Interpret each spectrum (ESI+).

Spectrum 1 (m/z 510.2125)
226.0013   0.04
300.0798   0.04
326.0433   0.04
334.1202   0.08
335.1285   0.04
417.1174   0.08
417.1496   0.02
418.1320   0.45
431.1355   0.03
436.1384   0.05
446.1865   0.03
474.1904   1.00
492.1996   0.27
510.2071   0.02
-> Best ion formula, uncertain: C28H32NO8+. (p = 0.57). Retention 743 s.
Peaks: 335.1285 C21H19O4+; 436.1384 C24H22NO7+ (C4H10O lost); 474.1904 C28H28NO6+ (2 H2O lost); 492.1996 C28H30NO7+ (H2O lost); 510.2071 C28H32NO8+ precursor

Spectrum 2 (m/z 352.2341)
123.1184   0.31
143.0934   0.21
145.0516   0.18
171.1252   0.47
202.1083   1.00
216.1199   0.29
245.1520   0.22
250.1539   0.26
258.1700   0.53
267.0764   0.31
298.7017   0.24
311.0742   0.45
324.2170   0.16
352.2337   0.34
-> Low-mass fragments fit 123.1184 C9H15+. Formula: undetermined. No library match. Retention 741 s.

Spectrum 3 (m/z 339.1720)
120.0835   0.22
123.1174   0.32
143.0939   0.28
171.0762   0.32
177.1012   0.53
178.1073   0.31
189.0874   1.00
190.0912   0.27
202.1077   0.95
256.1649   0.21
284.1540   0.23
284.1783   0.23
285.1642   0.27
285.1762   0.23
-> Low-mass fragments fit 123.1174 C9H15+. Formula: undetermined. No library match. Retention 753 s.

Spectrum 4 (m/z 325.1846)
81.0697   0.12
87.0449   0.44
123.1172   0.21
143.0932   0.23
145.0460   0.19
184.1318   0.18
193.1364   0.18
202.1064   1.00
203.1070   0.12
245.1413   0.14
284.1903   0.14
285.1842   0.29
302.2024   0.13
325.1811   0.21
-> Low-mass fragments fit 123.1172 C9H15+, 87.0449 C4H7O2+. Formula: undetermined. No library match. Retention 752 s.

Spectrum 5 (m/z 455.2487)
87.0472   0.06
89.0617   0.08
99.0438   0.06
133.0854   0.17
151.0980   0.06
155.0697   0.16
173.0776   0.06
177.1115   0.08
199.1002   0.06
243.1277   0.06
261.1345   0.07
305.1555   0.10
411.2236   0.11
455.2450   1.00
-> Ion C20H39O11+, likely [M+H]+ of C20H38O11; structure open. Retention 729 s.

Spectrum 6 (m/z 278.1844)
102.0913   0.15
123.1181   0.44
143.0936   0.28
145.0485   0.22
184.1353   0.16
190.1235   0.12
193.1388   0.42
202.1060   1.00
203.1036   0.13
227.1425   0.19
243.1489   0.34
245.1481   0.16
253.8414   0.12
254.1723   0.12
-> Precursor loses H2O + NH3 to 243.1489. Low-mass fragments fit 123.1181 C9H15+. Formula: undetermined. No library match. Retention 752 s.

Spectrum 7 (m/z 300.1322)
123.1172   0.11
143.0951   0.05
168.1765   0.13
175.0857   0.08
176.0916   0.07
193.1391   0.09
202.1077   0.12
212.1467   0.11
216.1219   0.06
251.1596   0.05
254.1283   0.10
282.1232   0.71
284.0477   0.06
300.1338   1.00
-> Best ion formula, uncertain: C16H18N3O3+. A better scan would help confirm this. (p = 0.68). Retention 750 s.
Peaks: 175.0857 C10H11N2O+; 254.1283 C15H16N3O+ (CH2O2 lost); 282.1232 C16H16N3O2+ (H2O lost); 300.1338 C16H18N3O3+ precursor

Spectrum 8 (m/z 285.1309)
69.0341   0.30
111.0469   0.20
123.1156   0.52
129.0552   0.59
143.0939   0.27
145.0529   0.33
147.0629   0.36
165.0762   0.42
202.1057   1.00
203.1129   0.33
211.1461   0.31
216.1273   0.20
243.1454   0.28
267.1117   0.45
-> Formula: undetermined. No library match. Retention 741 s.

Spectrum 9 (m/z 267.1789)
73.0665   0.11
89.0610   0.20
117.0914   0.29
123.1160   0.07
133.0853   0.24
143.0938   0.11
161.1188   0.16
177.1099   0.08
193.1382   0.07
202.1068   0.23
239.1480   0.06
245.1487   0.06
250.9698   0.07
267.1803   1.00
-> Ion C12H27O6+, likely [M+H]+ of C12H26O6; structure open. Retention 737 s.

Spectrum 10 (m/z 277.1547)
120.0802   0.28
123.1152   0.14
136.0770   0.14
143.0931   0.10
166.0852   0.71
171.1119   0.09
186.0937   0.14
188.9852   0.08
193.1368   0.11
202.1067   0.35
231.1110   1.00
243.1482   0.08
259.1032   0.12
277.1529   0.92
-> Tentatively Cyclo(Tyr-Leu), CC(C)CC1NC(=O)C(Cc2ccc(O)cc2)NC1=O or a related isomer (C15H20N2O3, [M+H]+). Class: Carboxylic acids and derivatives. A better scan would help confirm this. (p = 0.52). Retention 752 s.
Peaks: 120.0802 C8H10N+; 136.0770 C8H10NO+; 166.0852 C9H12NO2+; 171.1119 C8H15N2O2+; 231.1110 C13H15N2O2+ (C2H6O lost); 277.1529 C15H21N2O3+ precursor
Structure candidates for C15H20N2O3 [M+H]+, most likely first: Cyclo(Tyr-Leu), CC(C)CC1NC(=O)C(Cc2ccc(O)cc2)NC1=O 0.17; CCC(C)C1NC(=O)C(Cc2ccc(O)cc2)NC1=O 0.13; other 0.70

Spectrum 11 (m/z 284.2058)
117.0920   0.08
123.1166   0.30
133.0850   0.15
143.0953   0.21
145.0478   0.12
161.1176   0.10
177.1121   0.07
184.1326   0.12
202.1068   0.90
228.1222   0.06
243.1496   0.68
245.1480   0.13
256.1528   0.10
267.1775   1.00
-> Composition C12H30NO6+; not identified further. A better scan would help confirm this. Retention 738 s.

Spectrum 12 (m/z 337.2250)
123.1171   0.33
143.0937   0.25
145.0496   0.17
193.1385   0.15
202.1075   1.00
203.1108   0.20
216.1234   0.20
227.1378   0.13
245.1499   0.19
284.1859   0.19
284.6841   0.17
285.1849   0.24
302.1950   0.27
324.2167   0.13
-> Low-mass fragments fit 123.1171 C9H15+. Formula: undetermined. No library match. Retention 751 s.

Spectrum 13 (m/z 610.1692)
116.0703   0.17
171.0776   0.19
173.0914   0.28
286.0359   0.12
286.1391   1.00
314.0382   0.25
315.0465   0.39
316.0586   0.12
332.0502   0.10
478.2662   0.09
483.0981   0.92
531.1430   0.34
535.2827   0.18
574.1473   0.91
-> Precursor loses 2 H2O to 574.1473. Low-mass fragments fit 116.0703 C5H10NO2+. Formula: undetermined. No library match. Retention 730 s.

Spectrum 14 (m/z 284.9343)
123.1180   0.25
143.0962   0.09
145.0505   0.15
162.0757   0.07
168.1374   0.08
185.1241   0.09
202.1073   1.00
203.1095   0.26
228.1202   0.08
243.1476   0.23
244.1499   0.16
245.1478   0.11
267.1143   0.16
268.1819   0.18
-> Formula: undetermined. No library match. Retention 735 s.

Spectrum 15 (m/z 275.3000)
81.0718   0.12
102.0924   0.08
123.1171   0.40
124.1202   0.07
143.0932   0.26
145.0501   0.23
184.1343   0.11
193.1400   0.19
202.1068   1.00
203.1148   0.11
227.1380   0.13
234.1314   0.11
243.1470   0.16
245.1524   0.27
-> Formula: undetermined. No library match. Retention 747 s.

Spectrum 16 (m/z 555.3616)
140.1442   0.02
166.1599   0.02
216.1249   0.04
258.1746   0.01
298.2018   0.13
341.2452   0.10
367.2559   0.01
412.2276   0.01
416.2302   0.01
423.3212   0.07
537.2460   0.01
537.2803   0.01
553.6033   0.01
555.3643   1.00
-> Precursor loses C5H8O4 to 423.3212. Low-mass fragments fit 166.1599 C11H20N+, 140.1442 C9H18N+. Formula: undetermined. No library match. Retention 724 s.

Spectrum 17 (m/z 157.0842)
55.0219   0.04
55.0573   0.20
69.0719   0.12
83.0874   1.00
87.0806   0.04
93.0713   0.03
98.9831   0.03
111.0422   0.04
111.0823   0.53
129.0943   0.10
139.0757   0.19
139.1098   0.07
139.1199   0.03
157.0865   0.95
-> Best ion formula, uncertain: C8H13O3+. Another ion of the same compound would help confirm this. Retention 738 s.

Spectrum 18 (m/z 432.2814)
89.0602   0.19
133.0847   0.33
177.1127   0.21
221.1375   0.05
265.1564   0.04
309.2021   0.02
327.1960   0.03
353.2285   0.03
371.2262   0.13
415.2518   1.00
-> Likely Nonaethylene glycol, OCCOCCOCCOCCOCCOCCOCCOCCOCCO (C18H38O10, [M+NH4]+). Class: Organooxygen compounds. (p = 0.85). Retention 733 s.
Peaks: 89.0602 C4H9O2+ from *CCOCCO; 133.0847 C6H13O3+ from *CCOCCOCCO; 177.1127 C8H17O4+ from *CCOCCOCCOCCO; 221.1375 C10H21O5+ from *CCOCCOCCOCCOCCO; 371.2262 C16H35O9+ from *OCCOCCOCCOCCOCCOCCOCCOCCO; 415.2518 C18H39O10+ (NH3 lost)
Structure candidates for C18H38O10 [M+NH4]+, most likely first: Nonaethylene glycol, OCCOCCOCCOCCOCCOCCOCCOCCOCCO 0.85; other 0.15

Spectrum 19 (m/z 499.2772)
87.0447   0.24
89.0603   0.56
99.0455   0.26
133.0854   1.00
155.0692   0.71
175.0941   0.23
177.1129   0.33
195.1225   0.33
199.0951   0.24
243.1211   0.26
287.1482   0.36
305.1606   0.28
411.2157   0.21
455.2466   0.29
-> Low-mass fragments fit 99.0455 C5H7O2+, 89.0603 C4H9O2+, 87.0447 C4H7O2+. Possible markers: 89.0603 (polyethylene glycol unit). Formula: undetermined. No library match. Retention 749 s.

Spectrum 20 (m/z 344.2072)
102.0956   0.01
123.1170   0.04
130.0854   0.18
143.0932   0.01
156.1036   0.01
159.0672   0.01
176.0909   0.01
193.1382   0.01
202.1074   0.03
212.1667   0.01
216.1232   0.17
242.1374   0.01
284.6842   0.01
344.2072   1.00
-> Ranked ion formulas (unconfirmed): C17H30NO6+, score 0.68. Under C17H30NO6+: main product ions: 242.1374 C12H20NO4+, 216.1232 C10H18NO4+, 212.1667 C12H22NO2+, 202.1074 C9H16NO4+, 156.1036 C8H14NO2+, 123.1170 C9H15+. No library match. Retention 721 s.

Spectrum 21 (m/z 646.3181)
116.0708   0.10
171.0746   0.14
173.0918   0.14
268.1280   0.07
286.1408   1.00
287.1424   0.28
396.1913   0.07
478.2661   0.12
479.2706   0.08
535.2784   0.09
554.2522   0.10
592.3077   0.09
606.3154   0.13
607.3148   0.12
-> Low-mass fragments fit 116.0708 C5H10NO2+. Formula: undetermined. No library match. Retention 734 s.

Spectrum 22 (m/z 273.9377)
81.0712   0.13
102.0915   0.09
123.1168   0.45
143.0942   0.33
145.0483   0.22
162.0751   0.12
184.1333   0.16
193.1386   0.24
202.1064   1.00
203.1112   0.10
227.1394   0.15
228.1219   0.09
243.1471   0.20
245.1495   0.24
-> Formula: undetermined. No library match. Retention 734 s.

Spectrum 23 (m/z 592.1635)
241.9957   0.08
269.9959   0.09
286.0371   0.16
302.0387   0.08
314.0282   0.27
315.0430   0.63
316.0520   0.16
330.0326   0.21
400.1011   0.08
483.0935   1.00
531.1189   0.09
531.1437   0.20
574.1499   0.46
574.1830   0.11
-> Precursor loses H2O to 574.1499. Ranked ion formulas (unconfirmed): C25H31NNaO14+, score 0.68. If right, neutral C25H31NO14, [M+Na]+. Under C25H31NNaO14+: fragment formulas: 574.1499 C25H29NNaO13+, 531.1437 C24H28NaO12+, 330.0326 C8H12NO13+, 302.0387 C7H12NO12+, 269.9959 C2H8NO14+. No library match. Retention 729 s.

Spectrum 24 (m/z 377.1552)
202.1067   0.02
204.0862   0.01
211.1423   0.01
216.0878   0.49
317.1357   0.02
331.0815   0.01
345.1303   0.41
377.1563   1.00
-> Best ion formula, uncertain: C16H21N6O5+. A better scan would help confirm this. (p = 0.71). Retention 742 s.
Peaks: 345.1303 C15H17N6O4+ (CH4O lost); 377.1563 C16H21N6O5+ precursor
Structure candidates for C16H20N6O5 [M+H]+, most likely first: COC(=O)NC(CCc1c(C)nc2n(C)c3nc[nH]c3c(=O)n12)C(=O)OC 0.29; other 0.71

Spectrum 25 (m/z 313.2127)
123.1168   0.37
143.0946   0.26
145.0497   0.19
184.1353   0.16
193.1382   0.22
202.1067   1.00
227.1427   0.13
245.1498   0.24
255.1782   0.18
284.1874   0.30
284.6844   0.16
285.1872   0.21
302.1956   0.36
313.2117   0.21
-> Precursor loses C5H8 to 245.1498. Formula: undetermined. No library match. Retention 749 s.

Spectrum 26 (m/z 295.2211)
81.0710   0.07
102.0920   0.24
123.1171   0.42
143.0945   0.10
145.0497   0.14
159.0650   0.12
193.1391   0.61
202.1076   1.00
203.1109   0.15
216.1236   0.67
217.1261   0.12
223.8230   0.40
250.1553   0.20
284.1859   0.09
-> Low-mass fragments fit 123.1171 C9H15+, 81.0710 C6H9+. Formula: undetermined. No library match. Retention 733 s.

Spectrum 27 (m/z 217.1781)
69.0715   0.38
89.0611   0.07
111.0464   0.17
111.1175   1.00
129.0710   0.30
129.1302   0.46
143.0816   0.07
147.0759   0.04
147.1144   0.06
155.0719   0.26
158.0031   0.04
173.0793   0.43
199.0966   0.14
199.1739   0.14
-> Ion C12H25O3+, likely [M+H]+ of C12H24O3; structure open. Retention 752 s.

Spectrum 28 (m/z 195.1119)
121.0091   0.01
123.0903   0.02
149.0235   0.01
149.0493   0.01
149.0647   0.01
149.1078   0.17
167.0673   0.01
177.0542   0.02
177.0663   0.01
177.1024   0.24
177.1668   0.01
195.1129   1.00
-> Composition C10H15N2O2+; not identified further. A better scan would help confirm this. (p = 0.95). Retention 721 s.
Peaks: 123.0903 C7H11N2+ (C3H4O2 lost); 149.1078 C9H13N2+ (CH2O2 lost); 177.1024 C10H13N2O+ (H2O lost); 195.1129 C10H15N2O2+ precursor

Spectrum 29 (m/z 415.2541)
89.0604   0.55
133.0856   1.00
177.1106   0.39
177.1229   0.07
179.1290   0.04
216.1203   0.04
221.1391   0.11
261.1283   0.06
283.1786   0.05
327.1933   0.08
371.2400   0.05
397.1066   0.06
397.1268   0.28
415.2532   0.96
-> Likely Nonaethylene glycol, OCCOCCOCCOCCOCCOCCOCCOCCOCCO (C18H38O10, [M+H]+). Class: Organooxygen compounds. (p = 0.81). Retention 733 s.
Peaks: 89.0604 C4H9O2+ from *CCOCCO; 133.0856 C6H13O3+ from *CCOCCOCCO; 177.1106 C8H17O4+ from *CCOCCOCCOCCO; 221.1391 C10H21O5+ from *CCOCCOCCOCCOCCO; 415.2532 C18H39O10+ precursor
Structure candidates for C18H38O10 [M+H]+, most likely first: Nonaethylene glycol, OCCOCCOCCOCCOCCOCCOCCOCCOCCO 0.81; other 0.19

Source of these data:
Organism or sample type: Aspergillus sydowii
Mass spectrometer: TripleTOF 5600
Treatment: 1 M NaCl (optimal)
Strain: EXF-12860
Material: culture supernatant
Time: 4 days
Method: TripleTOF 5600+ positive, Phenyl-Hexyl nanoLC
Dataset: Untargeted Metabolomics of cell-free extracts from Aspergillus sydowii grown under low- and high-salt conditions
Keywords: untargeted metabolomics, exometabolome, aspergillus
